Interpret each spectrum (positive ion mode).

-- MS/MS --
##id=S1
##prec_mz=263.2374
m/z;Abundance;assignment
67.055;74.2;C5H7+
77.039;15.5;C6H5+
79.055;10.4;C6H7+
81.072;100.0;
91.055;22.4;C7H7+
93.069;22.7;C7H9+
95.086;82.9;C7H11+
147.112;10.7;
149.131;28.7;
245.216;9.2;
Call: Composition C18H31O+; not identified further. A better scan would help confirm this. RT 6.6 min.

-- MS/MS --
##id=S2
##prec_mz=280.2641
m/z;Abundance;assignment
55.056;46.7;
67.056;67.3;
69.071;57.0;C5H9+
81.071;100.0;C6H9+
83.087;49.0;C6H11+
91.055;36.4;C7H7+
95.086;92.0;C7H11+
109.101;55.1;C8H13+
245.226;37.5;C18H29+ (loss of H2O + NH3)
263.237;37.0;C18H31O+ (loss of NH3)
Call: Tentatively the lipid FA 18:2 amide (C18H33NO, [M+H]+). RT 6.6 min.

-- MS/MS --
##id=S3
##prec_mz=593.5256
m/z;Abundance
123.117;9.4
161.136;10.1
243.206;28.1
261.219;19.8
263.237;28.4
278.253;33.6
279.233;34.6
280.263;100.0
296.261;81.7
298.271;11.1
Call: By mass alone: 123.117 C9H15+. Candidate ion formulas, none certain: C36H69N2O4+, score 0.45. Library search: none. RT 6.6 min.

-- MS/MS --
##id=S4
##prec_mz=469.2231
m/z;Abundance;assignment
165.052;22.9;
177.052;22.9;
189.054;26.8;C11H9O3+
203.106;17.8;C13H15O2+
219.100;24.6;C13H15O3+
221.119;73.2;C13H17O3+
355.119;65.9;C20H19O6+
413.158;65.1;C23H25O7+ (loss of C4H8)
451.210;17.7;C27H31O6+ (loss of H2O)
469.222;100.0;C27H33O7+ precursor
Call: Ion formula probably C27H33O7+. A better scan would help confirm this. RT 6.7 min.

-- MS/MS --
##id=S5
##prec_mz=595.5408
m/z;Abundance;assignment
83.087;4.5;C6H11+
95.086;4.8;C7H11+
109.102;7.0;C8H13+
133.101;3.5;
175.147;4.9;C13H19+
245.229;12.8;
263.239;27.5;C18H31O+
279.223;5.1;
280.265;100.0;C18H34NO+
298.273;14.7;C18H36NO2+
Call: Ion formula probably C36H71N2O4+. RT 6.6 min.

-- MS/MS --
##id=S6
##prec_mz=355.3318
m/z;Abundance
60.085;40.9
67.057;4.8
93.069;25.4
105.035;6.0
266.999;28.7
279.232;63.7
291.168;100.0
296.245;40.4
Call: Ion formula probably C21H43N2O2+. Some main peaks are unassigned, so the spectrum may be mixed. RT 6.6 min.

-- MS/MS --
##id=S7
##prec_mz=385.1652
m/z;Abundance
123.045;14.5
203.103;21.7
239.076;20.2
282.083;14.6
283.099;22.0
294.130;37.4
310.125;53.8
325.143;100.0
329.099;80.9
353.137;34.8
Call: Neutral losses: CH4O to 353.137, C2H4O2 to 325.143. No confident formula. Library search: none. RT 6.7 min.

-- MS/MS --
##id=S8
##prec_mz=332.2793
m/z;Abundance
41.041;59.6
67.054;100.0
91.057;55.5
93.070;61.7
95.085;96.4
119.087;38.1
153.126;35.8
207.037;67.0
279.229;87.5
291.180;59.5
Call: Ion formula probably C18H38NO4+. RT 6.7 min.

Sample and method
Source given for the study: unidentified soil organisms
Acquired on: TripleTOF 5600
Material: soil
Method: positive mode, TripleTOF 5600
Data set: Nitrogen deposition soil samples
Keywords: untargeted soil metabolomics
Repository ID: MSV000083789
